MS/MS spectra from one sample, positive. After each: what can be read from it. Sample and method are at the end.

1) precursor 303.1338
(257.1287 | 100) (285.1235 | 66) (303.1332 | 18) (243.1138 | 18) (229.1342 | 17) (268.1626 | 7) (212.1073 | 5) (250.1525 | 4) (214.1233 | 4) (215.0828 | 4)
Main product ions: 285.1235 C16H17N2O3+, 257.1287 C15H17N2O2+, 243.1138 C14H15N2O2+, 229.1342 C14H17N2O+. C16H19N2O4+; most likely C16H18N2O4 as [M+H]+. No structure assigned. RT = 6.0 min.
Possible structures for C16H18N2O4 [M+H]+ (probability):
0.10 C=CC1=C(C)C(=CC2=C(C)C(CCC(=O)O)C(=O)N2)NC1=O
0.07 CCC1=C(C)C(=O)NC1=CC1=NC(=O)C(CCC(=O)O)=C1C (in silico)
0.83 something else

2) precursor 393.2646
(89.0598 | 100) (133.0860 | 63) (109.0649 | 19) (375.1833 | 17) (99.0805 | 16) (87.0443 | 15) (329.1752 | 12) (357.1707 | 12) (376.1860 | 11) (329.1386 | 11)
Assigned ions: 109.0649 C7H9O+, 99.0805 C6H11O+. Tentative composition C23H37O5+. RT = 6.1 min

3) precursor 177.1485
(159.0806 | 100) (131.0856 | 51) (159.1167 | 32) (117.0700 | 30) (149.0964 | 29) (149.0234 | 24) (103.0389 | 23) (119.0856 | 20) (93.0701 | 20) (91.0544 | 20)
C9H21O3+; most likely C9H20O3 as [M+H]+. No structure assigned. Some main peaks are unassigned, so the spectrum may be mixed. RT = 6.1 min

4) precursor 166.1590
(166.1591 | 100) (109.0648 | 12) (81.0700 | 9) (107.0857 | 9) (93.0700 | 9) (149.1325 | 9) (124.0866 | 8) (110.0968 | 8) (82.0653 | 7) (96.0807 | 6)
Fragments: 149.1325 C11H17+, 107.0857 C8H11+, 93.0700 C7H9+, 81.0700 C6H9+. Composition C11H20N+; not identified further. May be an in-source fragment. RT = 6.8 min

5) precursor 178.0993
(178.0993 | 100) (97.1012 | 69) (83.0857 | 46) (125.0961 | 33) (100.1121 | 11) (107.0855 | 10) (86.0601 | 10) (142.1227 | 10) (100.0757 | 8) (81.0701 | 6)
Fragments: 100.1121 C6H14N+, 97.1012 C7H13+, 86.0601 C4H8NO+, 83.0857 C6H11+. Tentatively 8-chlorooctanamide, NC(=O)CCCCCCCCl (C8H16ClNO, [M+H]+). RT = 6.8 min.
Possible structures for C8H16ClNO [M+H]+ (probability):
0.64 8-chlorooctanamide, NC(=O)CCCCCCCCl
0.36 something else

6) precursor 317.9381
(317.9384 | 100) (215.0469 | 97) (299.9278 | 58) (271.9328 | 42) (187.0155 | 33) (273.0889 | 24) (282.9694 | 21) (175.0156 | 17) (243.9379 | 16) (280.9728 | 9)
Losses from the precursor: H2O to 299.9278, CH2O2 to 271.9328, C2H2O3 to 243.9379. RT = 7.3 min

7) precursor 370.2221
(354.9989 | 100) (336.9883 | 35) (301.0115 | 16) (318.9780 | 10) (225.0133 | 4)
Composition C19H32NO6+; not identified further. A better scan would help confirm this. Some main peaks are unassigned, so the spectrum may be mixed. RT = 7.4 min

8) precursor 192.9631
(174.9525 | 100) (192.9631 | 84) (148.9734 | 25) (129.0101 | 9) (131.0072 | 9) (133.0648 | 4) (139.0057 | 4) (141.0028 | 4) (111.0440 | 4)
Tentative composition C7H5Cl2O2+. What was isolated is the M+2 isotope of that ion. RT = 7.5 min

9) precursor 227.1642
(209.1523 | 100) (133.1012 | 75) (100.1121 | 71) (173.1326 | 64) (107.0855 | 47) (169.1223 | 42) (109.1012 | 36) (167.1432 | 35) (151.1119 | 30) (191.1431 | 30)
C13H23O3+; most likely C13H22O3 as [M+H]+. No structure assigned. RT = 8.3 min.
Possible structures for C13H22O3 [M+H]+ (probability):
0.19 tridecane-2,7,12-trione, CC(=O)CCCCC(=O)CCCCC(C)=O
0.81 something else

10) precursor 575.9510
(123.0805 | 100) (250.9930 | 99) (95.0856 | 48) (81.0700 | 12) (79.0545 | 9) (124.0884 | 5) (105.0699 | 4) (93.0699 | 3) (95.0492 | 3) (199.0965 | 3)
Small ions: 123.0805 C8H11O+, 95.0856 C7H11+, 81.0700 C6H9+, 79.0545 C6H7+. RT = 8.8 min

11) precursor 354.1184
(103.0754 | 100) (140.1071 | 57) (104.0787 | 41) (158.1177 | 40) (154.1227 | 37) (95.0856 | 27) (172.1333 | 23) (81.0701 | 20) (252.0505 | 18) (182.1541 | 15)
Assigned ions: 158.1177 C8H16NO2+, 154.1227 C9H16NO+, 140.1071 C8H14NO+, 103.0754 C5H11O2+. Tentative composition C16H20NO8+. RT = 9.3 min

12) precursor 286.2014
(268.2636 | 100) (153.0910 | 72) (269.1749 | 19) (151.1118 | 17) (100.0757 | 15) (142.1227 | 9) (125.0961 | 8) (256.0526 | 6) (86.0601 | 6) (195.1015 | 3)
C15H28NO4+; most likely C15H24O4 as [M+NH4]+. No structure assigned. RT = 9.3 min

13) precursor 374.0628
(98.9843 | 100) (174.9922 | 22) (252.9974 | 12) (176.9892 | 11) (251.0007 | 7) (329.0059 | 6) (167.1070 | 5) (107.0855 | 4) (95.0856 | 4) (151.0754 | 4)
Ranked ion formulas (unconfirmed): C14H17NO9P+ (score 0.20, explains 83%). Small ions: 167.1070 C10H15O2+. RT = 9.4 min

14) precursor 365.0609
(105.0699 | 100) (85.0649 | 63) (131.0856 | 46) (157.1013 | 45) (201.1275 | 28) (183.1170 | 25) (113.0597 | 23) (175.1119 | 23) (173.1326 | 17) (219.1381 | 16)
Small ions: 157.1013 C12H13+, 131.0856 C10H11+, 113.0597 C6H9O2+, 105.0699 C8H9+, 85.0649 C5H9O+. RT = 9.5 min

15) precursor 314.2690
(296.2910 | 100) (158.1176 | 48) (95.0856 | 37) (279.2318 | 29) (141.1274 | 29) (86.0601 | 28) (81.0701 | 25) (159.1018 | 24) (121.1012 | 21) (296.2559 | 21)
Peaks explained: 279.2318 C18H31O2+, 158.1176 C8H16NO2+, 141.1274 C9H17O+, 95.0856 C7H11+. C18H36NO3+; most likely C18H35NO3 as [M+H]+. No structure assigned. RT = 9.7 min

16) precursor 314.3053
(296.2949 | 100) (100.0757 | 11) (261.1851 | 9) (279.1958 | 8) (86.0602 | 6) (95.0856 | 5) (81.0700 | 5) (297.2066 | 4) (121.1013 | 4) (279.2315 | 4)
Main product ions: 296.2949 C19H38NO+, 100.0757 C5H10NO+. Tentatively the lipid SPB 19:1;O2 (C19H39NO2, [M+H]+). RT = 9.8 min

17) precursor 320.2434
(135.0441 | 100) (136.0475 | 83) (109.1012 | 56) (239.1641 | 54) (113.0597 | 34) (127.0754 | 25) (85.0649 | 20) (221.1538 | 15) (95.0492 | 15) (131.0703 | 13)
Peaks explained: 239.1641 C14H23O3+, 135.0441 C8H7O2+, 127.0754 C7H11O2+, 113.0597 C6H9O2+, 109.1012 C8H13+, 85.0649 C5H9O+. C16H34NO5+; most likely C16H30O5 as [M+NH4]+. No structure assigned. RT = 9.8 min

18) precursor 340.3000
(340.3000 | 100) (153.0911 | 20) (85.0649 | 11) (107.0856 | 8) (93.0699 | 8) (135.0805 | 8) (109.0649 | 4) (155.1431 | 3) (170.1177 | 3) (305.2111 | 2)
Small ions: 135.0805 C9H11O+, 109.0649 C7H9O+, 107.0856 C8H11+, 93.0699 C7H9+, 85.0649 C5H9O+. RT = 9.9 min

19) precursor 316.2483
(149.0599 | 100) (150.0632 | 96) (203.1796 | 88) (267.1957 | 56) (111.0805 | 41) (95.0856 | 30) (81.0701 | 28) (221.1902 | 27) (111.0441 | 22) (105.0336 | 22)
Assigned ions: 267.1957 C16H27O3+, 203.1796 C15H23+, 149.0599 C9H9O2+. C17H34NO4+; most likely C17H30O4 as [M+NH4]+. No structure assigned. RT = 10.0 min

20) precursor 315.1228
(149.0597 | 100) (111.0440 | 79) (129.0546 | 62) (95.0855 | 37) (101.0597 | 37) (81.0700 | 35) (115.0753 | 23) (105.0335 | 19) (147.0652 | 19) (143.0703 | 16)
Fragments: 149.0597 C9H9O2+, 129.0546 C6H9O3+, 111.0440 C6H7O2+, 95.0855 C7H11+. [M+H]+ of C18H18O5; probably Diethylene glycol dibenzoate, O=C(OCCOCCOC(=O)c1ccccc1)c1ccccc1 or a near isomer. RT = 10.0 min.
Possible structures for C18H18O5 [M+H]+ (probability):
0.25 Diethylene glycol dibenzoate, O=C(OCCOCCOC(=O)c1ccccc1)c1ccccc1
0.75 something else

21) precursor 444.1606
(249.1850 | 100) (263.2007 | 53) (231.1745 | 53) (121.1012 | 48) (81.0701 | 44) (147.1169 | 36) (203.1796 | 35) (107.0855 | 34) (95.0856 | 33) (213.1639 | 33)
Small ions: 147.1169 C11H15+, 121.1012 C9H13+, 107.0855 C8H11+, 95.0856 C7H11+, 81.0701 C6H9+. RT = 10.2 min

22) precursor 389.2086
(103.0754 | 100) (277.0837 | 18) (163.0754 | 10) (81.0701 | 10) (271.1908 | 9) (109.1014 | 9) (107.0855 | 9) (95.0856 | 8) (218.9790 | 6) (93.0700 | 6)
Fragment formulas: 277.0837 C13H18KO4+, 103.0754 C5H11O2+. C21H34KO4+; most likely C21H34O4 as [M+K]+. No structure assigned. RT = 10.5 min

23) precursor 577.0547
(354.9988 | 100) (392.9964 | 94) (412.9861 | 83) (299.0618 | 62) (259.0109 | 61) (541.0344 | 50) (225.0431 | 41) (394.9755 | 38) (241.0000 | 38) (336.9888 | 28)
Losses from the precursor: 2 H2O to 541.0344. RT = 10.6 min

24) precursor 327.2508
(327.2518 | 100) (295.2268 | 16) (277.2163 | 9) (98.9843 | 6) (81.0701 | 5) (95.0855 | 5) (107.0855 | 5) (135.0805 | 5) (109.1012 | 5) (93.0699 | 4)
C17H36NaO4+; most likely C17H36O4 as [M+Na]+. No structure assigned. This ion alone may not settle the call. RT = 10.7 min

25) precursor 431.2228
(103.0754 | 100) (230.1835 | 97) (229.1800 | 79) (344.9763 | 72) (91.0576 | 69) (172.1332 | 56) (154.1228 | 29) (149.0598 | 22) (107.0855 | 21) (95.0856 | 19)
Small ions: 172.1332 C9H18NO2+, 154.1228 C9H16NO+, 107.0855 C8H11+, 103.0754 C5H11O2+, 95.0856 C7H11+. RT = 10.7 min

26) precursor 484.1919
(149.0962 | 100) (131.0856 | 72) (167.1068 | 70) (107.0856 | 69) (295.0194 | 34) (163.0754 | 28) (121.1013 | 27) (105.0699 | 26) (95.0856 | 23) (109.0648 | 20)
Ranked ion formulas (unconfirmed): C33H26NO3+ (score 0.10, explains 90%). Small ions: 167.1068 C10H15O2+, 149.0962 C10H13O+, 131.0856 C10H11+, 121.1013 C9H13+, 109.0648 C7H9O+, 107.0856 C8H11+, 105.0699 C8H9+, 95.0856 C7H11+. RT = 10.8 min

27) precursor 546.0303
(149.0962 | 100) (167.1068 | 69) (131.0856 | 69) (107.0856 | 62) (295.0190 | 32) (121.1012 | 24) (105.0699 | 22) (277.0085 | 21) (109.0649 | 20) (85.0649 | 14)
Small ions: 167.1068 C10H15O2+, 149.0962 C10H13O+, 131.0856 C10H11+, 121.1012 C9H13+, 109.0649 C7H9O+, 107.0856 C8H11+, 105.0699 C8H9+, 85.0649 C5H9O+. RT = 10.9 min

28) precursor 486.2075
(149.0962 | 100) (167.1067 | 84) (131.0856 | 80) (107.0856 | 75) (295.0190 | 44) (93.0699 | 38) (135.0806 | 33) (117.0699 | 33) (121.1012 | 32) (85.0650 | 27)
Ranked ion formulas (unconfirmed): C33H28NO3+ (score 0.18, explains 90%). Small ions: 167.1067 C10H15O2+, 149.0962 C10H13O+, 135.0806 C9H11O+, 131.0856 C10H11+, 121.1012 C9H13+, 117.0699 C9H9+, 107.0856 C8H11+, 93.0699 C7H9+. RT = 11.1 min

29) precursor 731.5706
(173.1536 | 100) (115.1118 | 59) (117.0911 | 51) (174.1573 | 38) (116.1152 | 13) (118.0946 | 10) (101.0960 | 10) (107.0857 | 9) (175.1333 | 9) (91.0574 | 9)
C37H80NO12+; most likely C37H76O12 as [M+NH4]+. No structure assigned. Class: Organooxygen compounds. What was isolated is the M+1 isotope of that ion. RT = 11.2 min

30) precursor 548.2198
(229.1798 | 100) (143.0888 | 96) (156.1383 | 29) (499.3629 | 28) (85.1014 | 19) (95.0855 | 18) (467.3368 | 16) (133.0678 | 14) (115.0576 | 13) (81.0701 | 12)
Likely siloxane background ion. A better scan would help confirm this. RT = 11.5 min

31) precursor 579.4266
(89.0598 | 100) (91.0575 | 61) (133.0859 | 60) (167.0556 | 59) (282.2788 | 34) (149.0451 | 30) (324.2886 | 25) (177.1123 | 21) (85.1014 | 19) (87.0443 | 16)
Small ions: 133.0859 C6H13O3+, 89.0598 C4H9O2+, 87.0443 C4H7O2+, 85.1014 C6H13+. Commonly read as 133.0859 (polyethylene glycol unit), 89.0598 (polyethylene glycol unit), though other structures fit. RT = 11.8 min

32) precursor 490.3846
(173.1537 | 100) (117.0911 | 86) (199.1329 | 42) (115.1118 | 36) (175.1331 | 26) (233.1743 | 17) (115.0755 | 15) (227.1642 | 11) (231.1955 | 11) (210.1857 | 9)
Ranked ion formulas (unconfirmed): C25H52N3O6+ (score 0.17, explains 97%). Small ions: 173.1537 C10H21O2+, 117.0911 C6H13O2+, 115.1118 C7H15O+, 115.0755 C6H11O2+. RT = 12.0 min

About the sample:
Source given for the study: environmental samples
Instrument: Q Exactive
Preparation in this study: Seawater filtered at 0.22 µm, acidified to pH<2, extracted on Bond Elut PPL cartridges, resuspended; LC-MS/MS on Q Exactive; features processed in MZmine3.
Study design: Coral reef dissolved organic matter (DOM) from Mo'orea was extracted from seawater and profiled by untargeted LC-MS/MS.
Material: seawater DOM (PPL extract)
Setting: coral reef, Mo'orea
Method: Q Exactive LC-MS/MS, PPL extract
Dataset: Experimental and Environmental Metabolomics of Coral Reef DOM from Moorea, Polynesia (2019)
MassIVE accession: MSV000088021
